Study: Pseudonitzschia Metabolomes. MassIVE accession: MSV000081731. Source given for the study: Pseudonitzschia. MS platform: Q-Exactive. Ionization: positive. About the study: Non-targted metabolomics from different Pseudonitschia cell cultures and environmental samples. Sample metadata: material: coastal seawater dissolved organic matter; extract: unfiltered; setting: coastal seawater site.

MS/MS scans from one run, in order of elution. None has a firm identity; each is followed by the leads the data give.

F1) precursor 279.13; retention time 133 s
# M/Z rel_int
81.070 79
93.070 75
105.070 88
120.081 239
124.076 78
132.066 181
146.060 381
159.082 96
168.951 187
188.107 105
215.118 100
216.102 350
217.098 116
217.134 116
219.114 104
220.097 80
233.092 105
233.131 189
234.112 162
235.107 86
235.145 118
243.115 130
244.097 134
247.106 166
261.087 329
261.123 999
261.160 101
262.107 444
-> Small ions: 132.066 C5H10NO3+, 120.081 C8H10N+, 105.070 C8H9+, 93.070 C7H9+, 81.070 C6H9+.

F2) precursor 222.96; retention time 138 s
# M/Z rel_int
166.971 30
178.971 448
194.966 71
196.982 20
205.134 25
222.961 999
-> Likely inorganic or metal-containing ion. Estimated probability 0.80.

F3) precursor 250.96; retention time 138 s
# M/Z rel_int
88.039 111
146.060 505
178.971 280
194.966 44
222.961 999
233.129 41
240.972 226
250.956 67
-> Likely inorganic or metal-containing ion. Estimated probability 0.80.

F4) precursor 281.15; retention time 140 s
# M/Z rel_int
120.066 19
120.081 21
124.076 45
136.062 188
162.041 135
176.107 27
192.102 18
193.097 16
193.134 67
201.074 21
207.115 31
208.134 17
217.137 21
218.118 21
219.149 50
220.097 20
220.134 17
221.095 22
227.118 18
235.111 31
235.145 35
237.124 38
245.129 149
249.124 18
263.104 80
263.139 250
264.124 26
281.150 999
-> Small ions: 136.062 C5H6N5+, 124.076 C7H10NO+, 120.081 C8H10N+, 120.066 C4H10NO3+.

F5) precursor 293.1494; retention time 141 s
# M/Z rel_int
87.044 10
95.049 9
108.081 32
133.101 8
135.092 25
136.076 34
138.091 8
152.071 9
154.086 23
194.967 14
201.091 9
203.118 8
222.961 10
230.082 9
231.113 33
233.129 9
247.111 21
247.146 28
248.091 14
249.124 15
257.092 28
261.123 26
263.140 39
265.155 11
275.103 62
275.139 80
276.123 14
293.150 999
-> Small ions: 152.071 C8H10NO2+, 138.091 C8H12NO+, 136.076 C8H10NO+, 135.092 C8H11N2+, 133.101 C10H13+, 108.081 C7H10N+, 87.044 C4H7O2+.

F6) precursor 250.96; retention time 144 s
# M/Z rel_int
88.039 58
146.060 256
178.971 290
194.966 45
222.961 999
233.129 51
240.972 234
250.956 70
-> Likely inorganic or metal-containing ion. Estimated probability 0.80.

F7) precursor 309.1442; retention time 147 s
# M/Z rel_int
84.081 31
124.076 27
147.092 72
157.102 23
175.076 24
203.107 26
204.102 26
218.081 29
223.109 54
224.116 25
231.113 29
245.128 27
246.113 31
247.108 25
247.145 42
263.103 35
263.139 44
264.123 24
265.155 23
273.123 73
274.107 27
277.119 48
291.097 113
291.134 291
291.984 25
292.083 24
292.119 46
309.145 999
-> Small ions: 157.102 C12H13+, 147.092 C9H11N2+, 124.076 C7H10NO+, 84.081 C5H10N+.

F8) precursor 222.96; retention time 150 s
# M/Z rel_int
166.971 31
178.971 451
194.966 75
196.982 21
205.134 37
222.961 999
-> Likely inorganic or metal-containing ion. Estimated probability 0.80.

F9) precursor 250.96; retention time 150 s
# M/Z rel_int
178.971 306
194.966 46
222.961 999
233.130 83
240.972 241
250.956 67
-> Likely inorganic or metal-containing ion. Estimated probability 0.80.

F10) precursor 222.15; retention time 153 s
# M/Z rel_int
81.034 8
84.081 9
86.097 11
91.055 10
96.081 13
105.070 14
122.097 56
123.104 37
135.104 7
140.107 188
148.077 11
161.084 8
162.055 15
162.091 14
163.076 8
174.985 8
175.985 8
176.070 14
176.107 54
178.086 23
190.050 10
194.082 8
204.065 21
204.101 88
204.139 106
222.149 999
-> Small ions: 140.107 C8H14NO+, 122.097 C8H12N+, 105.070 C8H9+, 96.081 C6H10N+, 91.055 C7H7+, 86.097 C5H12N+.

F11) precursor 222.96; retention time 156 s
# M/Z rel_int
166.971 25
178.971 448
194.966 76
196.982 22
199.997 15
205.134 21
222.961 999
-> Likely inorganic or metal-containing ion. Estimated probability 0.80.

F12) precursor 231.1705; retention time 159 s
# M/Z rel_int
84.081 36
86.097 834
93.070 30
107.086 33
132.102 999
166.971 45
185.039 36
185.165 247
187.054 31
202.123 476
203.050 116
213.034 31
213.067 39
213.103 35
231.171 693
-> Small ions: 132.102 C6H14NO2+, 86.097 C5H12N+.

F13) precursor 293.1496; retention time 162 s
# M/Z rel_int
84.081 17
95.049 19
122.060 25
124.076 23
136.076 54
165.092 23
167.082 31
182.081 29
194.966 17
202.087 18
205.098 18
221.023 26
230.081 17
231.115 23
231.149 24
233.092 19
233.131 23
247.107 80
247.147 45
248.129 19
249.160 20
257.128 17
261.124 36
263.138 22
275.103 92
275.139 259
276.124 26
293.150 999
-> Small ions: 167.082 C8H11N2O2+, 124.076 C7H10NO+, 122.060 C7H8NO+, 95.049 C6H7O+, 84.081 C5H10N+.

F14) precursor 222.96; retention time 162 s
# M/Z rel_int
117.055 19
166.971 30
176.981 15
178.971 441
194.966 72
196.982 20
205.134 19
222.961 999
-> Likely inorganic or metal-containing ion. Estimated probability 0.80.

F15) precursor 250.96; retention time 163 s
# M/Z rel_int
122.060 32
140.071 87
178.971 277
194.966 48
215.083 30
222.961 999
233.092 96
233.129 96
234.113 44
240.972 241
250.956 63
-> Likely inorganic or metal-containing ion. Estimated probability 0.80.

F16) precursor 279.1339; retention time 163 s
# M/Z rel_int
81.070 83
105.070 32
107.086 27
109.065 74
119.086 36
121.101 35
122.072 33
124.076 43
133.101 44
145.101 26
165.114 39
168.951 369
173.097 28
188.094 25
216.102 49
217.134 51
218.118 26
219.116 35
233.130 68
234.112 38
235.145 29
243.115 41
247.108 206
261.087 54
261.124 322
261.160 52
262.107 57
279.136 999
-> Small ions: 145.101 C11H13+, 133.101 C10H13+, 124.076 C7H10NO+, 122.072 C6H8N3+, 121.101 C9H13+, 119.086 C9H11+, 109.065 C7H9O+, 107.086 C8H11+, 105.070 C8H9+, 81.070 C6H9+.

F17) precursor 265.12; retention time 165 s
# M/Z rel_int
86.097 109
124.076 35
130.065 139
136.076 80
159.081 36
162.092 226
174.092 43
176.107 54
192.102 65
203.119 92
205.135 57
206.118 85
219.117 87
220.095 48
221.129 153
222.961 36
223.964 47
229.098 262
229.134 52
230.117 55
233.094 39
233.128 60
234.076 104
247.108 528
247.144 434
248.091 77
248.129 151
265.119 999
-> Small ions: 130.065 C9H8N+, 124.076 C7H10NO+, 86.097 C5H12N+.

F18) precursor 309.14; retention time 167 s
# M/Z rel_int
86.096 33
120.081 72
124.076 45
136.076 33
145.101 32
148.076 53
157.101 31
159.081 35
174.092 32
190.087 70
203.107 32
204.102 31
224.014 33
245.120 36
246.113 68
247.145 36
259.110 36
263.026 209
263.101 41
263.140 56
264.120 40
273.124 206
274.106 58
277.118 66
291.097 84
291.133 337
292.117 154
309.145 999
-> Small ions: 157.101 C12H13+, 145.101 C11H13+, 136.076 C8H10NO+, 124.076 C7H10NO+, 86.096 C5H12N+.

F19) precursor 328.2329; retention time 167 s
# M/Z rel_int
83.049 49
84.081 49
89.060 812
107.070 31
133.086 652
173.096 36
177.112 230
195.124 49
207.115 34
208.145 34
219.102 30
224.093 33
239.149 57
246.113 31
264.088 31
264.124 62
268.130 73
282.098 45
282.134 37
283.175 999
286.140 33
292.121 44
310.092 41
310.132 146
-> Small ions: 89.060 C4H9O2+.
